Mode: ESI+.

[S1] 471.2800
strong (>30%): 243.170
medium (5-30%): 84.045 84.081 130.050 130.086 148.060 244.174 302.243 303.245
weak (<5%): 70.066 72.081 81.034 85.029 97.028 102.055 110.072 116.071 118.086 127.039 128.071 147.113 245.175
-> Low-mass fragments fit 130.050 C5H8NO3+, 84.081 C5H10N+, 84.045 C4H6NO+. Elutes at 0.3 min.

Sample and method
Organism or sample type: Mus musculus
Acquired on: Q Exactive
Preparation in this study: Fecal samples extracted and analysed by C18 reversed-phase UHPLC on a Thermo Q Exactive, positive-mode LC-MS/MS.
Sample: time: day 4 of sleep disruption; strain: C57BL/6N; treatment: sleep disruption; material: feces; latitude and longitude as deposited: 42.06 N, 87.67 W; method: C18 RP UHPLC, Q Exactive, positive mode; medium: regular chow diet
Project: ONR MouseStudy
Accession: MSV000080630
